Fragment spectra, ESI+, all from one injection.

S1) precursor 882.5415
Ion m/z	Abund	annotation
67.0550	16	C5H7+
71.0863	16	C5H11+
79.0549	12	C6H7+
81.0342	35	C5H5O+
81.0706	23	C6H9+
83.0498	9	C5H7O+
83.0862	19	C6H11+
85.0291	22	C4H5O2+
85.1019	10	C6H13+
91.0548	17	C7H7+
93.0704	9	C7H9+
95.0497	12	C6H7O+
95.0860	15	C7H11+
105.0703	11	C8H9+
119.0859	10	C9H11+
193.1224	26	C12H17O2+
211.1330	44	C12H19O3+
267.1591	16	C15H23O4+
285.1695	60	C15H25O5+
313.2736	63	C19H37O3+
505.3889	14	C31H53O5+
523.3995	100	C31H55O6+
Assignment: C43H80NO17+; most likely C43H76O17 as [M+NH4]+. No structure assigned. Collision energy 27.5.

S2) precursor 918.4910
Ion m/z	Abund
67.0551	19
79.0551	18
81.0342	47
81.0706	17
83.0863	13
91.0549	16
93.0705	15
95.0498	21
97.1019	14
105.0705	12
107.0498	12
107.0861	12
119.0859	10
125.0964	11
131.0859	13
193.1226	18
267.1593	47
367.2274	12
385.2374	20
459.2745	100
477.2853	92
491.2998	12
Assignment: Low-mass fragments fit 131.0859 C10H11+, 125.0964 C8H13O+, 119.0859 C9H11+, 107.0861 C8H11+, 107.0498 C7H7O+, 105.0705 C8H9+, 97.1019 C7H13+, 95.0498 C6H7O+, 93.0705 C7H9+. Collision energy 27.5.

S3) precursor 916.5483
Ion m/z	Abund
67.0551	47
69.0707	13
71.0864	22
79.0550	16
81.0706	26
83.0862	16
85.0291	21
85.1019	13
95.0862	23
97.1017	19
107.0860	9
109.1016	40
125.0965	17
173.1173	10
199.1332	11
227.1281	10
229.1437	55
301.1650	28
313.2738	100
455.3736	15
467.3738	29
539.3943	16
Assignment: Low-mass fragments fit 173.1173 C9H17O3+, 125.0965 C8H13O+, 109.1016 C8H13+, 107.0860 C8H11+, 97.1017 C7H13+, 95.0862 C7H11+. Collision energy 27.5.

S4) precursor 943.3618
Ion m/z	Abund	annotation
108.0812	67	C7H10N+
110.0971	37	C7H12N+
120.0812	39	C8H10N+
136.0760	62	C8H10NO+
138.0915	60	C8H12NO+
148.0758	39	C9H10NO+
152.0708	31	C8H10NO2+
166.0865	71	C9H12NO2+
172.0395	47	C10H6NO2+
204.0659	53	C11H10NO3+
239.1173	39
251.1180	62	C16H15N2O+
263.1173	36
267.1121	50
279.1132	72	C17H15N2O2+
285.1233	38	C16H17N2O3+
297.1238	37	C17H17N2O3+
634.2397	73	C33H36N3O10+
721.2872	41
757.3069	55	C39H49O15+
788.2660	100	C40H42N3O14+
911.3362	38	C47H51N4O15+
Assignment: Tentative composition C48H55N4O16+. Collision energy 27.5.

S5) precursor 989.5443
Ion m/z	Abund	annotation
69.0343	3	C4H5O+
73.0291	2	C3H5O2+
79.0549	5	C6H7+
81.0706	5	C6H9+
85.0290	5	C4H5O2+
91.0394	2	C3H7O3+
91.0550	3	C7H7+
93.0704	4	C7H9+
95.0861	4	C7H11+
97.0289	4	C5H5O2+
105.0703	2	C8H9+
107.0860	2	C8H11+
109.1017	2	C8H13+
119.0859	2	C9H11+
243.0838	2	C9H16NaO6+
335.2576	3
405.1366	6	C15H26NaO11+
519.2924	5	C27H44NaO8+
549.2690	2
612.4692	2
681.3452	6	C33H54NaO13+
989.5448	100	precursor
Assignment: Tentative composition C51H82NaO17+. Collision energy 27.5.

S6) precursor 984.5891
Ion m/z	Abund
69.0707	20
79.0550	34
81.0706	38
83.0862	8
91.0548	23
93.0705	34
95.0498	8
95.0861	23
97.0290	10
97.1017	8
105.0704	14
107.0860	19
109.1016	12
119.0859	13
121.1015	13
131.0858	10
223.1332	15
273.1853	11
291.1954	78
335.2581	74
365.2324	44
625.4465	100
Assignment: Low-mass fragments fit 131.0858 C10H11+, 121.1015 C9H13+, 119.0859 C9H11+, 109.1016 C8H13+, 107.0860 C8H11+, 105.0704 C8H9+, 97.1017 C7H13+, 97.0290 C5H5O2+, 95.0861 C7H11+, 95.0498 C6H7O+, 93.0705 C7H9+, 91.0548 C7H7+. Collision energy 27.5.

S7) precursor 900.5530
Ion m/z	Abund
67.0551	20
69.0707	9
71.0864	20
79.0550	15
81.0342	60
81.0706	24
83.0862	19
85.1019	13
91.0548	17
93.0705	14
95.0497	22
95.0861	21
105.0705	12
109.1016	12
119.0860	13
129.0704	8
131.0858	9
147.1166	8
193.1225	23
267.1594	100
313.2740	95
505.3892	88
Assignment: Low-mass fragments fit 147.1166 C11H15+, 131.0858 C10H11+, 129.0704 C10H9+, 119.0860 C9H11+, 109.1016 C8H13+, 105.0705 C8H9+, 95.0861 C7H11+, 95.0497 C6H7O+, 93.0705 C7H9+, 91.0548 C7H7+. Collision energy 27.5.

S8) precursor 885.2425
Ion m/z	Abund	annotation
81.0341	2	C5H5O+
85.0290	1	C4H5O2+
89.0392	3	C7H5+
91.0550	1
97.0291	1
99.0448	1	C5H7O2+
109.0288	3	C6H5O2+
117.0339	7	C8H5O+
127.0393	2	C6H7O3+
145.0285	16	C9H5O2+
149.0210	1	C6H6NaO3+
149.0598	2	C9H9O2+
169.0495	2	C8H9O4+
177.0547	20	C10H9O3+
178.0584	1
199.0367	5	C10H8NaO3+
329.0857	1	C12H18NaO9+
343.0789	12	C16H16NaO7+
385.0898	1	C18H18NaO8+
579.1474	4	C28H28NaO12+
597.1560	2
885.2424	100	precursor
Assignment: [M+Na]+ of C40H46O21; a weak lead is COc1cc(C=CC(=O)OCC2OC(COC(C)=O)(OC3OC(COC(C)=O)C(OC(C)=O)C(O)C3OC(C)=O)C(OC(=O)C=Cc3ccc(O)c(OC)c3)C2O)ccc1O or something close to it. Likely class: Carboxylic acids and derivatives. Collision energy 27.5.
Possible structures for C40H46O21 [M+Na]+ (probability): COc1cc(C=CC(=O)OCC2OC(COC(C)=O)(OC3OC(COC(C)=O)C(OC(C)=O)C(O)C3OC(C)=O)C(OC(=O)C=Cc3ccc(O)c(OC)c3)C2O)ccc1O, p=0.53; COc1cc(C=CC(=O)OCC2OC(COC(C)=O)(OC3OC(COC(C)=O)C(OC(C)=O)C(OC(C)=O)C3O)C(OC(=O)C=Cc3ccc(O)c(OC)c3)C2O)ccc1O, p=0.10; COc1cc(C=CC(=O)OCC2OC(COC(C)=O)(OC3OC(COC(C)=O)C(O)C(OC(C)=O)C3OC(C)=O)C(OC(=O)C=Cc3ccc(O)c(OC)c3)C2O)ccc1O, p=0.08; COc1cc(C=CC(=O)OCC2OC(CO)(OC3OC(COC(C)=O)C(OC(C)=O)C(OC(C)=O)C3OC(C)=O)C(OC(=O)C=Cc3ccc(O)c(OC)c3)C2O)ccc1O, p=0.05; none of these, p=0.24

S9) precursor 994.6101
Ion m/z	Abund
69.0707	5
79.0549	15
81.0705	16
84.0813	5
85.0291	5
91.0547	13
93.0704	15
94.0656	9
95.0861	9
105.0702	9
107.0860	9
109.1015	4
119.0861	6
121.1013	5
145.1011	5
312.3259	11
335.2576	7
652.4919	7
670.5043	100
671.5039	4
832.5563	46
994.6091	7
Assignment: Neutral losses: C6H10O5 to 832.5563, C12H20O10 to 670.5043. Low-mass fragments fit 119.0861 C9H11+, 107.0860 C8H11+, 105.0702 C8H9+, 95.0861 C7H11+, 94.0656 C6H8N+, 93.0704 C7H9+, 91.0547 C7H7+, 85.0291 C4H5O2+, 84.0813 C5H10N+. Collision energy 27.5.

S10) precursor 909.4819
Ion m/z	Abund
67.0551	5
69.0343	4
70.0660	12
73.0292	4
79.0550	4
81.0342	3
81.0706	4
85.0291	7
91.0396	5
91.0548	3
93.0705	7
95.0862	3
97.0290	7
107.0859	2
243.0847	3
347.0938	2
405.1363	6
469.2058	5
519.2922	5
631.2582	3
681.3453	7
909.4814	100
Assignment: Low-mass fragments fit 107.0859 C8H11+, 97.0290 C5H5O2+, 95.0862 C7H11+, 93.0705 C7H9+, 91.0548 C7H7+, 91.0396 C3H7O3+. Collision energy 27.5.

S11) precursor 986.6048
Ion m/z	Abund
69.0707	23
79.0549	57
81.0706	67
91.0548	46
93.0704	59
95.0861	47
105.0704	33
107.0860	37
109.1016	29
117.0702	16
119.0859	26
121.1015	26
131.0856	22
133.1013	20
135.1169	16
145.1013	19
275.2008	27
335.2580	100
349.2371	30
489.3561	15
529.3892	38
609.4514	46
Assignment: Low-mass fragments fit 145.1013 C11H13+, 135.1169 C10H15+, 133.1013 C10H13+, 131.0856 C10H11+, 121.1015 C9H13+, 119.0859 C9H11+, 117.0702 C9H9+, 109.1016 C8H13+, 107.0860 C8H11+, 105.0704 C8H9+, 95.0861 C7H11+, 93.0704 C7H9+, 91.0548 C7H7+. Collision energy 27.5.

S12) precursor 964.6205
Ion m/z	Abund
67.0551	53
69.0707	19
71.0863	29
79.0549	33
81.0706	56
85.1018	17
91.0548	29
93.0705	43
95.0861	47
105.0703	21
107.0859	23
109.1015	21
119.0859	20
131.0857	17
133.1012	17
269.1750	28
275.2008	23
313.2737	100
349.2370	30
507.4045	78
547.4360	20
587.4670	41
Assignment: Low-mass fragments fit 133.1012 C10H13+, 131.0857 C10H11+, 119.0859 C9H11+, 109.1015 C8H13+, 107.0859 C8H11+, 105.0703 C8H9+, 95.0861 C7H11+, 93.0705 C7H9+, 91.0548 C7H7+, 85.1018 C6H13+. Collision energy 27.5.

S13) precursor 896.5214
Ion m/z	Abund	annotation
67.0551	15	C5H7+
71.0864	16	C5H11+
81.0706	20	C6H9+
83.0863	11	C6H11+
85.0292	9	C4H5O2+
85.1019	9	C6H13+
91.0549	11	C7H7+
93.0705	10	C7H9+
95.0861	14	C7H11+
97.0291	8	C5H5O2+
99.0082	12	C4H3O3+
105.0704	9	C8H9+
109.0289	6	C6H5O2+
109.1017	7	C8H13+
133.1014	25	C10H13+
151.1118	8	C10H15O+
161.0964	14	C11H13O+
179.1069	7	C11H15O2+
225.1124	10	C12H17O4+
299.1491	100	C15H23O6+
313.2739	76	C19H37O3+
537.3790	56	C31H53O7+
Assignment: C43H78NO18+; most likely C43H74O18 as [M+NH4]+. No structure assigned. Collision energy 27.5.

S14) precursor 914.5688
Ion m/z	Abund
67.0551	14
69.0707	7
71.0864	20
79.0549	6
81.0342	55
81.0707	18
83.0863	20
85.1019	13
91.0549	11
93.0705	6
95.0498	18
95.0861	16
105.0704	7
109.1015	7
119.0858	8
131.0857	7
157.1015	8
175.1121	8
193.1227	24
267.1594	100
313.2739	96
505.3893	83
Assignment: Low-mass fragments fit 157.1015 C12H13+, 131.0857 C10H11+, 119.0858 C9H11+, 109.1015 C8H13+, 105.0704 C8H9+, 95.0861 C7H11+, 95.0498 C6H7O+, 93.0705 C7H9+, 91.0549 C7H7+. Collision energy 27.5.

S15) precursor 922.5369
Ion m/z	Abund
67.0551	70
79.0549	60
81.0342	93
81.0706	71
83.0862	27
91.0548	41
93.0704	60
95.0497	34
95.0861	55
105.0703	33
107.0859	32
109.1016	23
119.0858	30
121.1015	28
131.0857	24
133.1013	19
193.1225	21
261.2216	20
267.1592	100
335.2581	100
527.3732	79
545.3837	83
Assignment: Low-mass fragments fit 133.1013 C10H13+, 131.0857 C10H11+, 121.1015 C9H13+, 119.0858 C9H11+, 109.1016 C8H13+, 107.0859 C8H11+, 105.0703 C8H9+, 95.0861 C7H11+, 95.0497 C6H7O+, 93.0704 C7H9+, 91.0548 C7H7+, 83.0862 C6H11+. Collision energy 27.5.

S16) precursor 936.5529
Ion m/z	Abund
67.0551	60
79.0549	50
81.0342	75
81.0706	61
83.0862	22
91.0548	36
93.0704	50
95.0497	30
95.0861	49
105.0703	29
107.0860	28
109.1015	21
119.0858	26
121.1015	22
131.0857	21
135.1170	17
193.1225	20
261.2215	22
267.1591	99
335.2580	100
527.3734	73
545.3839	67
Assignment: Low-mass fragments fit 135.1170 C10H15+, 131.0857 C10H11+, 121.1015 C9H13+, 119.0858 C9H11+, 109.1015 C8H13+, 107.0860 C8H11+, 105.0703 C8H9+, 95.0861 C7H11+, 95.0497 C6H7O+, 93.0704 C7H9+, 91.0548 C7H7+. Collision energy 27.5.

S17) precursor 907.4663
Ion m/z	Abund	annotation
67.0551	4	C5H7+
69.0342	3	C4H5O+
73.0294	3	C3H5O2+
79.0549	4	C6H7+
81.0342	2	C5H5O+
81.0705	5	C6H9+
85.0292	4	C4H5O2+
91.0549	3	C7H7+
93.0704	3	C7H9+
95.0863	4	C7H11+
97.0290	5	C5H5O2+
135.1172	2	C10H15+
163.1124	3	C11H15O+
227.1292	2	C12H19O4+
249.1101	6	C12H18NaO4+
305.1374	3	C15H22NaO5+
405.1364	6	C15H26NaO11+
467.1891	10	C21H32NaO10+
519.2939	5	C27H44NaO8+
629.2410	6	C27H42NaO15+
681.3447	5
907.4658	100	precursor
Assignment: C45H72NaO17+; most likely C45H72O17 as [M+Na]+. No structure assigned. Collision energy 27.5.

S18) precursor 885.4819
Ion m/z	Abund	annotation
69.0343	2	C4H5O+
73.0292	3	C3H5O2+
81.0707	1	C6H9+
85.0290	5	C4H5O2+
91.0396	3	C3H7O3+
93.0706	2	C7H9+
95.0861	3	C7H11+
97.0289	5	C5H5O2+
135.1172	3	C10H15+
163.1120	3	C11H15O+
227.1277	3	C12H19O4+
243.0854	2
249.1096	6	C12H18NaO4+
305.1358	3	C15H22NaO5+
347.0963	2	C12H20NaO10+
405.1367	6	C15H26NaO11+
467.1897	13	C21H32NaO10+
497.3101	5	C25H46NaO8+
629.2426	7	C27H42NaO15+
659.3610	5	C31H56NaO13+
723.4307	3	C37H64NaO12+
885.4813	100	precursor
Assignment: C43H74NaO17+; most likely C43H74O17 as [M+Na]+. No structure assigned. Collision energy 27.5.

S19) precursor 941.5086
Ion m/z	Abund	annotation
67.0551	8	C5H7+
69.0344	4	C4H5O+
73.0292	3	C3H5O2+
79.0549	4	C6H7+
81.0342	3	C5H5O+
81.0706	5	C6H9+
85.0291	7	C4H5O2+
91.0396	4	C3H7O3+
91.0548	3	C7H7+
93.0704	4	C7H9+
95.0860	4	C7H11+
97.0290	6	C5H5O2+
109.1015	3	C8H13+
229.1437	3	C12H21O4+
337.2748	3	C21H37O3+
347.0955	3	C12H20NaO10+
405.1368	7	C15H26NaO11+
501.2301	4	C22H38NaO11+
519.2941	6	C27H44NaO8+
663.2836	4	C28H48NaO16+
681.3456	9	C33H54NaO13+
941.5080	100	precursor
Assignment: C46H78NaO18+; most likely C46H78O18 as [M+Na]+. No structure assigned. Collision energy 27.5.

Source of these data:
Organism listed for the study: Phyllostachys edulis
Acquired on: Q Exactive
Title: Reference metabolome of Phyllostachys edulis, several tissues, redundant spectra removed
